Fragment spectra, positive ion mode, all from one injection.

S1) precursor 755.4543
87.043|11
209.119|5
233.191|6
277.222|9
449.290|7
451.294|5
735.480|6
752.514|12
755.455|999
The ion is C38H68NaO13+. This ion alone may not settle the call. Elutes at 424 s.

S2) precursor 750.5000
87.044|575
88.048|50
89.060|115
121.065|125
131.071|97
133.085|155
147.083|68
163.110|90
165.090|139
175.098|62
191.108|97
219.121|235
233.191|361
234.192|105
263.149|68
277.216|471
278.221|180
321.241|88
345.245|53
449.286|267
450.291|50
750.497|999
Fragment formulas: 277.216 C18H29O2+, 133.085 C6H13O3+, 87.044 C4H7O2+. [M+NH4]+ of C38H68O13; a weak lead is CCCCCCCCc1ccc(OCCOCCOCCOCCOCCOCCOCCOCCOCCOCCOCCOC(C)=O)cc1 or something close to it. (p = 0.51). Elutes at 424 s.
Possible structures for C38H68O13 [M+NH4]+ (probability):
  CCCCCCCCc1ccc(OCCOCCOCCOCCOCCOCCOCCOCCOCCOCCOCCOC(C)=O)cc1 30%
  CC(=O)OCCOCCOCCOCCOCCOCCOCCOCCOCCOCCOCCOc1ccc(C(C)(C)CC(C)(C)C)cc1 (in silico) 11%
  none of these 59%

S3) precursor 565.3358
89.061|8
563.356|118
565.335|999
Tentative composition C29H50NaO9+. This ion alone may not settle the call. Elutes at 425 s.

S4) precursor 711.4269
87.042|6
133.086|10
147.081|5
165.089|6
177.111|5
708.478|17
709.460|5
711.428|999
Tentative composition C36H64NaO12+. This ion alone may not settle the call. Elutes at 425 s.

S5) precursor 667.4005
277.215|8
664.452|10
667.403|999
The ion is C34H60NaO11+. This ion alone may not settle the call. Elutes at 426 s.

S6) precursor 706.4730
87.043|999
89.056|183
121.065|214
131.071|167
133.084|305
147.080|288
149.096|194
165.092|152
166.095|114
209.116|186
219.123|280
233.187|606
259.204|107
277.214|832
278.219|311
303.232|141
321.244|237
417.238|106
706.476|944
Fragments with one fitting formula: 149.096 C10H13O+, 87.043 C4H7O2+. Elutes at 426 s.

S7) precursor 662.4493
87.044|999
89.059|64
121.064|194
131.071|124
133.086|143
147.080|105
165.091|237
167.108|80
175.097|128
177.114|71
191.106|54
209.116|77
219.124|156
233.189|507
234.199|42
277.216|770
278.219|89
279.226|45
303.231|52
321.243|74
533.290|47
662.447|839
[M+NH4]+ of C34H60O11; a weak lead is CCCCCCCCc1ccc(OCCOCCOCCOCCOCCOCCOCCOCCOCCOC(C)=O)cc1 or something close to it. (p = 0.52). Elutes at 427 s.
Possible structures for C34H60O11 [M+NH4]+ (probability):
  CCCCCCCCc1ccc(OCCOCCOCCOCCOCCOCCOCCOCCOCCOC(C)=O)cc1 22%
  CC(=O)OCCOCCOCCOCCOCCOCCOCCOCCOCCOc1ccc(C(C)(C)CC(C)(C)C)cc1 (in silico) 6%
  none of these 72%

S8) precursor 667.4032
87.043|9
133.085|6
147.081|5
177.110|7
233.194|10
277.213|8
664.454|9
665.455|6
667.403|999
The ion is C34H60NaO11+. This ion alone may not settle the call. Elutes at 427 s.

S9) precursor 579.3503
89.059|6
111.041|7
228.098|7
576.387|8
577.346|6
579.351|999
Ion C30H52NaO9+, likely [M+Na]+ of C30H52O9; structure open. This ion alone may not settle the call. (p = 0.92). Elutes at 429 s.

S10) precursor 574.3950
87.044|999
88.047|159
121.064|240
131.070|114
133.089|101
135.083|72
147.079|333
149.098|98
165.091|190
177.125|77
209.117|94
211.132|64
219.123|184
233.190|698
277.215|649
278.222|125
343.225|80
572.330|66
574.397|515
Fragments with one fitting formula: 131.070 C6H11O3+, 87.044 C4H7O2+. Elutes at 430 s.

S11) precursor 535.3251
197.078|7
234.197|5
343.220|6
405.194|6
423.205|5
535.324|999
Tentative composition C28H48NaO8+. Elutes at 432 s.

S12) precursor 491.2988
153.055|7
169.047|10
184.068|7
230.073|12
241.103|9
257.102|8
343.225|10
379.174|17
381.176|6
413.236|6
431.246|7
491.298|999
Tentative composition C26H44NaO7+. A better scan would help confirm this. Elutes at 434 s.

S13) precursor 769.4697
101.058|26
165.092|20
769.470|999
The ion is C39H70NaO13+. This ion alone may not settle the call. Elutes at 440 s.

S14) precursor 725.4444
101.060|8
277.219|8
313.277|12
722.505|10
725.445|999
Tentative composition C43H67O5P2+. A better scan would help confirm this. Elutes at 440 s.

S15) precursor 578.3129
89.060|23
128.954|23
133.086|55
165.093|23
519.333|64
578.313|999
Tentative composition C29H49NNaO7S+. This ion alone may not settle the call. Elutes at 443 s.

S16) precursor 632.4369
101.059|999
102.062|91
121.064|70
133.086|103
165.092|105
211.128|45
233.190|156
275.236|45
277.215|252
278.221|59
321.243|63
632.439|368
[M+NH4]+ of C33H58O10; a weak lead is CCCCCCCCc1ccc(OCCOCCOCCOCCOCCOCCOCCOCCC(=O)OCC)cc1 or something close to it. (p = 0.51). Elutes at 444 s.
Possible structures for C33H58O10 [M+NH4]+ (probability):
  CCC(=O)OCCOCCOCCOCCOCCOCCOCCOCCOc1ccc(C(C)(C)CC(C)(C)C)cc1 (in silico) 8%
  CCCCCCCCc1ccc(OCCOCCOCCOCCOCCOCCOCCOCCC(=O)OCC)cc1 3%
  none of these 89%

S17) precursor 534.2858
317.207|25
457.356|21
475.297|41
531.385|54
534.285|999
Tentative composition C27H45NNaO6S+. Elutes at 444 s.

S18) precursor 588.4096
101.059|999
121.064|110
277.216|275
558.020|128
Tentative composition C31H58NO9+. A better scan would help confirm this. (p = 0.80). Elutes at 448 s.

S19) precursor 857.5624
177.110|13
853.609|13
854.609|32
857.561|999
Tentative composition C44H82NaO14+. This ion alone may not settle the call. Elutes at 459 s.

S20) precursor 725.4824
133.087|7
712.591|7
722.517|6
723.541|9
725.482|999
Tentative composition C40H69O11+. Elutes at 461 s.

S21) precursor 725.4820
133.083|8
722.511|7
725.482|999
The ion is C38H70NaO11+. This ion alone may not settle the call. Elutes at 462 s.

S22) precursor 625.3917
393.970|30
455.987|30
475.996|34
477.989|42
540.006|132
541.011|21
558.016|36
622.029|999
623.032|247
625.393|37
Tentative composition C34H57O10+. The call may need more than this one scan. Some main peaks are unassigned, so the spectrum may be mixed. Elutes at 489 s.

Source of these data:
Organism: Homo sapiens
Acquired on: maXis
Preparation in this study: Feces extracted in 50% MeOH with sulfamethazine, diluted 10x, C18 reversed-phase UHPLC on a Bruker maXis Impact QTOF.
Extract: 50% methanol
Method: C18 RP-UHPLC, Bruker maXis Impact
Material: feces
Treatment: with buffer
Clinical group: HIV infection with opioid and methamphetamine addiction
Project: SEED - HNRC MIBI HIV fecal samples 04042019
